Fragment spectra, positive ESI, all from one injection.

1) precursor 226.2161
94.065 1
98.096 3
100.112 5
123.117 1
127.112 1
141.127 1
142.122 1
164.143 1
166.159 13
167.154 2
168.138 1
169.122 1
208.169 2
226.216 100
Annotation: Likely formula C14H27NO ([M+H]+, ion C14H28NO+). (p = 0.86). Retention time: 84.8 min.
Fragment ions: 226.216: C14H28NO+ (precursor); 168.138: C10H18NO+ (C4H10 lost); 166.159: C11H20N+ (C3H8O lost); 164.143: C11H18N+ (C3H10O lost); 142.122: C8H16NO+ (C6H12 lost); 141.127: C9H17O+ (C5H11N lost); 127.112: C8H15O+ (C6H13N lost); 123.117: C9H15+ (C5H13NO lost); 100.112: C6H14N+ (C8H14O lost); 98.096: C6H12N+ (C8H16O lost); 94.065: C6H8N+ (C8H20O lost)

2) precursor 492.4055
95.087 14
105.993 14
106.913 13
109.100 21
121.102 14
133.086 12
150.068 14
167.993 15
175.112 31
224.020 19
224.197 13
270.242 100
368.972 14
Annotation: By mass alone: 121.102 C9H13+, 95.087 C7H11+. Candidate ion formulas, none certain: C30H54NO4+ 0.48. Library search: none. Retention time: 84.9 min.

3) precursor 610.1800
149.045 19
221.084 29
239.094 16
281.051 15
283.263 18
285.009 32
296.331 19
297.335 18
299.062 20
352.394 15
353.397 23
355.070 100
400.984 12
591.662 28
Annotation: No confident formula. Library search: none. Retention time: 85.0 min.

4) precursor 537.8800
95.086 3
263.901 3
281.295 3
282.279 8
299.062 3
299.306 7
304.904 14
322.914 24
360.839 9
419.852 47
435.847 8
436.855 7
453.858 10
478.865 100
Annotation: Likely inorganic or metal-containing ion. (p = 0.80). Retention time: 85.1 min.

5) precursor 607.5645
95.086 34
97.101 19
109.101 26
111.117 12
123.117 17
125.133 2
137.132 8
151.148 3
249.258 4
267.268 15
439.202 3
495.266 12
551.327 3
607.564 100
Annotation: The ion is C39H75O4+. Likely class: Glycerolipids. (p = 1.00). Retention time: 85.2 min.
Fragment ions: 607.564: C39H75O4+ (precursor); 267.268: C18H35O+; 249.258: C18H33+; 151.148: C11H19+; 137.132: C10H17+; 125.133: C9H17+; 123.117: C9H15+; 111.117: C8H15+; 109.101: C8H13+; 97.101: C7H13+; 95.086: C7H11+

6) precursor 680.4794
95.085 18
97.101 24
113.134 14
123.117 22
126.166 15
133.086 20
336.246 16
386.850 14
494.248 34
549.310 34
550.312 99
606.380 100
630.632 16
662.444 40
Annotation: By mass alone: 123.117 C9H15+, 97.101 C7H13+, 95.085 C7H11+. No confident formula. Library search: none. Retention time: 85.2 min.

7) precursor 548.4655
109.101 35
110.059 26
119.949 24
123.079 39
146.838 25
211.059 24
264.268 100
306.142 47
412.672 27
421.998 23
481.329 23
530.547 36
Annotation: Best ion formula, uncertain: C34H62NO4+. This scan alone may not settle the call. Retention time: 85.5 min.

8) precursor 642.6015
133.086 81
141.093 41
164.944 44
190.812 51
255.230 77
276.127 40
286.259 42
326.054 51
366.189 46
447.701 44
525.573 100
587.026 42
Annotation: Best ion formula, uncertain: C39H80NO5+. Another ion of the same compound would help confirm this. Retention time: 85.6 min.

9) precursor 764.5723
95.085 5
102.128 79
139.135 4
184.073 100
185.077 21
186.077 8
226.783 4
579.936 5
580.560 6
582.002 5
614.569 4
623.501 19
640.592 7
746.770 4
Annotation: By mass alone: 102.128 C6H16N+, 95.085 C7H11+. No confident formula. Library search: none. Retention time: 85.7 min.

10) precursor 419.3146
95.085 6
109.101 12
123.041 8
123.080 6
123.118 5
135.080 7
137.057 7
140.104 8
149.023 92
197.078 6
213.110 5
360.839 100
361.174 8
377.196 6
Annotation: Likely formula C26H42O4 ([M+H]+, ion C26H43O4+). (p = 0.84). Retention time: 85.7 min.
Structure candidates for C26H42O4 [M+H]+, most likely first: Diisononyl phthalate, CC(C)CCCCCCOC(=O)c1ccccc1C(=O)OCCCCCCC(C)C: 0.30; Octyl decyl phthalate, CCCCCCCCCCOC(=O)c1ccccc1C(=O)OCCCCCCCC: 0.04; not listed: 0.66
Fragment ions: 149.023: C8H5O3+; 135.080: C9H11O+; 123.118: C9H15+; 123.080: C8H11O+; 109.101: C8H13+; 95.085: C7H11+

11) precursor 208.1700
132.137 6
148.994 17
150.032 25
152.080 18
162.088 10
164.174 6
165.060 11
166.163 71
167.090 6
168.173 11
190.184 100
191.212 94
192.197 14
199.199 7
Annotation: By mass alone: 168.173 C11H22N+, 132.137 C7H18NO+. No confident formula. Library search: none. Retention time: 85.8 min.

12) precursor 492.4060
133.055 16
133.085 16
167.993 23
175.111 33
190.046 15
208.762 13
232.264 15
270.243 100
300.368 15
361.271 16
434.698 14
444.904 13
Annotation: Candidate ion formulas, none certain: C30H54NO4+ 0.19. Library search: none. Retention time: 85.9 min.

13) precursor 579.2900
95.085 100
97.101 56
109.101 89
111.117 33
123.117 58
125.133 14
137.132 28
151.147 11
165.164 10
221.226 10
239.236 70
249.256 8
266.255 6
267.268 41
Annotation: By mass alone: 165.164 C12H21+, 137.132 C10H17+, 125.133 C9H17+, 123.117 C9H15+, 111.117 C8H15+, 109.101 C8H13+, 97.101 C7H13+, 95.085 C7H11+. Candidate ion formulas, none certain: C32H44NaO8+ 0.09; C29H43N2O10+ 0.09. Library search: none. Retention time: 86.0 min.

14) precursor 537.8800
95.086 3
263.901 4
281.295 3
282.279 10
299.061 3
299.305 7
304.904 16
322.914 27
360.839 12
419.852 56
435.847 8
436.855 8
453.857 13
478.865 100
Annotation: Likely inorganic or metal-containing ion. (p = 0.80). Retention time: 86.1 min.

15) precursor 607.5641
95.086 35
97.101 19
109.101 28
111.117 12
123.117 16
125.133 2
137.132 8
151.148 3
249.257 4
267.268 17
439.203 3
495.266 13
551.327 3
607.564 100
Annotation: The ion is C39H75O4+. Likely class: Glycerolipids. (p = 1.00). Retention time: 86.2 min.
Fragment ions: 607.564: C39H75O4+ (precursor); 267.268: C18H35O+; 249.257: C18H33+; 151.148: C11H19+; 137.132: C10H17+; 125.133: C9H17+; 123.117: C9H15+; 111.117: C8H15+; 109.101: C8H13+; 97.101: C7H13+; 95.086: C7H11+

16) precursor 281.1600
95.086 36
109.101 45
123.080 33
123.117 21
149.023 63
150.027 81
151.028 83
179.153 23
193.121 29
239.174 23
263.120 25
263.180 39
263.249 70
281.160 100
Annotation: No confident formula. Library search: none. Retention time: 86.3 min.

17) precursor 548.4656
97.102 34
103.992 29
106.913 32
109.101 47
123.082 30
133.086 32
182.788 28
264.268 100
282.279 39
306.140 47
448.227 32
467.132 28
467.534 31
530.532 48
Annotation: Best ion formula, uncertain: C34H62NO4+. Retention time: 86.5 min.

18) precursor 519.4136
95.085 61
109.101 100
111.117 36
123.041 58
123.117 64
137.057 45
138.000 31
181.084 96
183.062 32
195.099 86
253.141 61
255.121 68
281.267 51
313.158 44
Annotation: By mass alone: 123.117 C9H15+, 111.117 C8H15+, 109.101 C8H13+, 95.085 C7H11+. No confident formula. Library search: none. Retention time: 86.6 min.

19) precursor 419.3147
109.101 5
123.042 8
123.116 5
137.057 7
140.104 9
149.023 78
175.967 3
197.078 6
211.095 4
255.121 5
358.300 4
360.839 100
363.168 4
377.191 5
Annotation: Best ion formula, uncertain: C26H43O4+. This scan alone may not settle the call. Retention time: 86.6 min.

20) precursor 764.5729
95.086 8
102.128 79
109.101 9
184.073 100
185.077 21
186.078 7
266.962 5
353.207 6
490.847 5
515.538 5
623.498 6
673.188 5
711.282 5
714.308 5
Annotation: By mass alone: 109.101 C8H13+, 102.128 C6H16N+, 95.086 C7H11+. No confident formula. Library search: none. Retention time: 86.7 min.

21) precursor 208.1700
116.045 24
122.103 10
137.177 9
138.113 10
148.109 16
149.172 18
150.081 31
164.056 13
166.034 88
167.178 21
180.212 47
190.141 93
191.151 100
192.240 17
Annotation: Best ion formula, uncertain: C13H22NO+. Possibly formed in the source. Some main peaks are unassigned, so the spectrum may be mixed. Retention time: 86.8 min.

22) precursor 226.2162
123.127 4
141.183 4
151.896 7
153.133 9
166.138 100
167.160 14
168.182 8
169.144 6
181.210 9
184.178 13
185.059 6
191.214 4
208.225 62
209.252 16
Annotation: The ion is C14H28NO+. This scan alone may not settle the call. Some main peaks are unassigned, so the spectrum may be mixed. Retention time: 86.8 min.

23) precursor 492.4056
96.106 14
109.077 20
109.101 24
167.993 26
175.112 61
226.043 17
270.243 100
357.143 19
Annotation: By mass alone: 109.101 C8H13+, 109.077 C6H9N2+. Candidate ion formulas, none certain: C30H54NO4+ 0.24. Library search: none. Retention time: 86.9 min.

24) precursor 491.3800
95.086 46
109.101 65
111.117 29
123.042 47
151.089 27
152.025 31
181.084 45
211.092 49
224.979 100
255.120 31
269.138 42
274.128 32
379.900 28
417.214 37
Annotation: By mass alone: 111.117 C8H15+, 109.101 C8H13+, 95.086 C7H11+. No confident formula. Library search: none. Retention time: 87.0 min.

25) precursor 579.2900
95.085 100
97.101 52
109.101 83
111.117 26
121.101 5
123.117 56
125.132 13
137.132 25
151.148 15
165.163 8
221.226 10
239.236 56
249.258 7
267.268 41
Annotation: By mass alone: 165.163 C12H21+, 151.148 C11H19+, 137.132 C10H17+, 125.132 C9H17+, 123.117 C9H15+, 111.117 C8H15+, 109.101 C8H13+, 97.101 C7H13+, 95.085 C7H11+. Candidate ion formulas, none certain: C32H44NaO8+ 0.09. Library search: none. Retention time: 87.0 min.

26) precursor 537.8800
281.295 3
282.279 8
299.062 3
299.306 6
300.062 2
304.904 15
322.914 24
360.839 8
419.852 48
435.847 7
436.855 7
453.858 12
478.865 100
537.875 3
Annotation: Likely inorganic or metal-containing ion. (p = 0.80). Retention time: 87.1 min.

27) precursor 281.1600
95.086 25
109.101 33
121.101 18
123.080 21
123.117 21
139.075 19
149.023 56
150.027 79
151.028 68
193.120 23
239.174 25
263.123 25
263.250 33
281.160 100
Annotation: By mass alone: 123.117 C9H15+. No confident formula. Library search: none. Retention time: 87.3 min.

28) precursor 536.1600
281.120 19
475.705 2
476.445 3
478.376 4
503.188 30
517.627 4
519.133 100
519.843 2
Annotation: Likely siloxane background ion. This scan alone may not settle the call. (p = 0.93). Retention time: 87.4 min.

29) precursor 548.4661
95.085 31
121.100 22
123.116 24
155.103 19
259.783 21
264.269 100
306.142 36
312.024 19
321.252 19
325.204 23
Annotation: Best ion formula, uncertain: C34H62NO4+. (p = 0.71). Retention time: 87.5 min.
Fragment ions: 264.269: C18H34N+; 123.116: C9H15+; 121.100: C9H13+; 95.085: C7H11+

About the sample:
Organism or sample type: Mus musculus; MERS coronavirus
MS platform: LTQ Orbitrap Velos
Preparation in this study: MPLEx chloroform/methanol extraction of lung homogenate; lipid (organic) phase analysed by LC-MS/MS on an LTQ Orbitrap Velos, positive mode, HSS T3 column.
Treatment: icMERS-CoV MA1 infection, 5x10^6 pfu
Material: lung
Dose: 5x10^6 pfu
Strain: C57BL/6J-hDPP4
Method: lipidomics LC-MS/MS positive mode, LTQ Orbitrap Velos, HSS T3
Time: day 4
Study: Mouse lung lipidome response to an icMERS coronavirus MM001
